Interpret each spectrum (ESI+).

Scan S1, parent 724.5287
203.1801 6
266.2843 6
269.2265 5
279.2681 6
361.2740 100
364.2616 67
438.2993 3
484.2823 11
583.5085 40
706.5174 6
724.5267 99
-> Tentatively the lipid PE O-36:5 (C41H74NO7P, [M+H]+). Confidence 0.59. Eluted at 397 s.
Peak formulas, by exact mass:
  m/z 203.1801 C15H23+
  m/z 266.2843 C18H36N+
  m/z 269.2265 C20H29+
  m/z 279.2681 C19H35O+
  m/z 361.2740 C23H37O3+
  m/z 484.2823 C25H43NO6P+
  m/z 583.5085 C39H67O3+ (loss of C2H8NO4P)
  m/z 706.5174 C41H73NO6P+ (loss of H2O)
  m/z 724.5267 precursor

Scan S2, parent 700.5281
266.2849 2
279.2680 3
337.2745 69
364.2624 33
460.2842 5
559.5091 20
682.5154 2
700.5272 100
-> Tentatively the lipid PE O-34:3 (C39H74NO7P, [M+H]+). Confidence 0.58. Eluted at 402 s.
Peak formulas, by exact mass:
  m/z 279.2680 C19H35O+
  m/z 337.2745 C21H37O3+
  m/z 460.2842 C23H43NO6P+
  m/z 559.5091 C37H67O3+ (loss of C2H8NO4P)
  m/z 700.5272 precursor

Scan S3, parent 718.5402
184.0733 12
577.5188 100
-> Ion formula probably C39H77NO8P+. Class: Glycerophospholipids. Confidence 0.80. Eluted at 408 s.
Peak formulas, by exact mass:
  m/z 184.0733 C5H15NO4P+
  m/z 577.5188 C37H69O4+ (loss of C2H8NO4P)

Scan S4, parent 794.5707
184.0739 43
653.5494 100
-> Ion formula probably C45H81NO8P+. Eluted at 421 s.

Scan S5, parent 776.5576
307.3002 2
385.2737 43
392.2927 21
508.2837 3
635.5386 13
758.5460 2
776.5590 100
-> Tentatively the lipid PE O-40:7 (C45H78NO7P, [M+H]+). Confidence 0.51. Eluted at 429 s.
Peak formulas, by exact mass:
  m/z 508.2837 C27H43NO6P+
  m/z 776.5590 precursor

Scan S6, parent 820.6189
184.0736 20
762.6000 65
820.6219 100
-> Ion formula probably C48H87NO7P+. This scan alone may not settle the call. Eluted at 429 s.

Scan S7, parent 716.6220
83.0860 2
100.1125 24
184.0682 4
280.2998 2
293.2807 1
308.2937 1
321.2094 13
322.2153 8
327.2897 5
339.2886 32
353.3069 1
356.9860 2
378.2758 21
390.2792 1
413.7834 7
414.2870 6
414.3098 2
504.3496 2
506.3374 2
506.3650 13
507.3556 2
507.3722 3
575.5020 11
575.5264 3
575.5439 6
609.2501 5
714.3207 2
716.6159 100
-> Low-mass fragments fit 100.1125 C6H14N+. Ranked ion formulas (unconfirmed): C45H82NO5+ (62% of fragment height). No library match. Eluted at 436 s.

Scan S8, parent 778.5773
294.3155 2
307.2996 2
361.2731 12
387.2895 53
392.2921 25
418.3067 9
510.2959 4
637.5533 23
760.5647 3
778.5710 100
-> Tentatively the lipid PE O-40:6 (C45H80NO7P, [M+H]+). Confidence 0.55. Eluted at 436 s.
Peak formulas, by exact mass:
  m/z 361.2731 C23H37O3+
  m/z 387.2895 C25H39O3+
  m/z 392.2921 C20H43NO4P+
  m/z 418.3067 C22H45NO4P+
  m/z 510.2959 C27H45NO6P+
  m/z 760.5647 C45H79NO6P+ (loss of H2O)
  m/z 778.5710 precursor

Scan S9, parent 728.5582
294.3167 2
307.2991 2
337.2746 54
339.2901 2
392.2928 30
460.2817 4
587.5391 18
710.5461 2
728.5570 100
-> Tentatively the lipid PE O-36:3 (C41H78NO7P, [M+H]+). Confidence 0.52. Eluted at 438 s.
Peak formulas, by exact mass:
  m/z 307.2991 C21H39O+
  m/z 337.2746 C21H37O3+
  m/z 339.2901 C21H39O3+
  m/z 460.2817 C23H43NO6P+
  m/z 587.5391 C39H71O3+ (loss of C2H8NO4P)
  m/z 710.5461 C41H77NO6P+ (loss of H2O)
  m/z 728.5570 precursor

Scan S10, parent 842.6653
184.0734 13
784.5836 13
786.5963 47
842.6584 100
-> Ion C48H93NO8P+, likely [M+H]+ of C48H92NO8P; structure open. Class: Glycerophospholipids. Confidence 0.83. Eluted at 439 s.
Peak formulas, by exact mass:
  m/z 184.0734 C5H15NO4P+
  m/z 784.5836 C44H83NO8P+ (loss of C4H10)
  m/z 786.5963 C44H85NO8P+ (loss of C4H8)
  m/z 842.6584 precursor

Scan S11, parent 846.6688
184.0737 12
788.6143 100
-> Ion formula probably C46H93N3O8P+. This ion alone may not settle the call. Confidence 0.62. Eluted at 440 s.
Peak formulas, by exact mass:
  m/z 184.0737 C5H15NO4P+
  m/z 788.6143 C44H87NO8P+ (loss of C2H6N2)

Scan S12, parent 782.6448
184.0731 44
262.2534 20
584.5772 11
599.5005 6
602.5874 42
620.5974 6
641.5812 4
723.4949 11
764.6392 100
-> Mass differences fit H2O to 764.6392, C6H12O6 to 602.5874. No confident formula. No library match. Eluted at 449 s.

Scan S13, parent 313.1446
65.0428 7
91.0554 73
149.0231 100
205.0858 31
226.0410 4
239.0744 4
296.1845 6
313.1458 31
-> [M+H]+ of C19H20O4; probably Benzyl butyl phthalate, CCCCOC(=O)c1ccccc1C(=O)OCc1ccccc1 or a near isomer. Class: Benzene and substituted derivatives. Confidence 0.81. Eluted at 451 s.
Candidates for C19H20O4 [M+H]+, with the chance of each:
  Benzyl butyl phthalate, CCCCOC(=O)c1ccccc1C(=O)OCc1ccccc1 0.45
  none of these 0.55
Peak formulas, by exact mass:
  m/z 91.0554 C7H7+
  m/z 149.0231 C8H5O3+ (loss of C11H16O)
  m/z 205.0858 C12H13O3+ (loss of C7H8O)
  m/z 313.1458 precursor

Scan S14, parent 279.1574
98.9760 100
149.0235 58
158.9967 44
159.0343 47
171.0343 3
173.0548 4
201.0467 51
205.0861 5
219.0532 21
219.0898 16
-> Reads as calcium adduct ion (CaC10H27N2O4+). Confidence 0.73. Eluted at 453 s.

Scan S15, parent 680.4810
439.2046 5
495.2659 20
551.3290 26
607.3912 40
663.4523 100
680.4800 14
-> [M+NH4]+ of C42H63O4P, probably Tris(2,4-di-tert-butylphenyl)phosphate, CC(C)(C)c1ccc(OP(=O)(Oc2ccc(C(C)(C)C)cc2C(C)(C)C)Oc2ccc(C(C)(C)C)cc2C(C)(C)C)c(C(C)(C)C)c1. Class: Organic phosphoric acids and derivatives. Confidence 0.73. Eluted at 454 s.
Candidates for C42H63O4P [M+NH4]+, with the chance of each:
  Tris(2,4-di-tert-butylphenyl)phosphate, CC(C)(C)c1ccc(OP(=O)(Oc2ccc(C(C)(C)C)cc2C(C)(C)C)Oc2ccc(C(C)(C)C)cc2C(C)(C)C)c(C(C)(C)C)c1 0.73
  tris(3,5-ditert-butylphenyl) phosphate, CC(C)(C)c1cc(OP(=O)(Oc2cc(C(C)(C)C)cc(C(C)(C)C)c2)Oc2cc(C(C)(C)C)cc(C(C)(C)C)c2)cc(C(C)(C)C)c1 0.04
  none of these 0.23
Peak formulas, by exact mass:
  m/z 439.2046 C26H32O4P+
  m/z 495.2659 C30H40O4P+ (loss of C12H27N)
  m/z 551.3290 C34H48O4P+ (loss of C8H19N)
  m/z 607.3912 C38H56O4P+ (loss of C4H11N)
  m/z 663.4523 C42H64O4P+ (loss of NH3)
  m/z 680.4800 precursor

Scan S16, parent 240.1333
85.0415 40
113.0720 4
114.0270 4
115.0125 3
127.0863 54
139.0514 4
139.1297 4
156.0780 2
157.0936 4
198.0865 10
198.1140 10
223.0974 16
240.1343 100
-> Ion formula probably C11H18N3O3+. Confidence 0.59. Eluted at 456 s.
Peak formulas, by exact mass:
  m/z 113.0720 C5H9N2O+ (loss of C6H9NO2)
  m/z 127.0863 C6H11N2O+ (loss of C5H7NO2)
  m/z 139.0514 C6H7N2O2+ (loss of C5H11NO)
  m/z 156.0780 C6H10N3O2+ (loss of C5H8O)
  m/z 198.0865 C8H12N3O3+ (loss of C3H6)
  m/z 198.1140 C10H16NO3+ (loss of CH2N2)
  m/z 240.1343 precursor

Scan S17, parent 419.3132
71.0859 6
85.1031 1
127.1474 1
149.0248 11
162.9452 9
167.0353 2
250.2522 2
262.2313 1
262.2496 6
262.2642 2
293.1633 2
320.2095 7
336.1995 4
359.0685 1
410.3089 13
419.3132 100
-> Composition C26H43O4+; not identified further. This scan alone may not settle the call. Eluted at 456 s.

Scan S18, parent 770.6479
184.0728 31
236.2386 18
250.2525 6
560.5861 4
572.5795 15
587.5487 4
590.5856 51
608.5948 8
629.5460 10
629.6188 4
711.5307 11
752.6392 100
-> Mass differences fit H2O to 752.6392, C6H12O6 to 590.5856. No confident formula. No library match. Eluted at 458 s.

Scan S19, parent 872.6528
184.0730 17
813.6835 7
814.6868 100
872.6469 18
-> Ion formula probably C50H92NNaO7P+. Some main peaks are unassigned, so the spectrum may be mixed. Eluted at 460 s.

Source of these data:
Run type: pooled QC
Method: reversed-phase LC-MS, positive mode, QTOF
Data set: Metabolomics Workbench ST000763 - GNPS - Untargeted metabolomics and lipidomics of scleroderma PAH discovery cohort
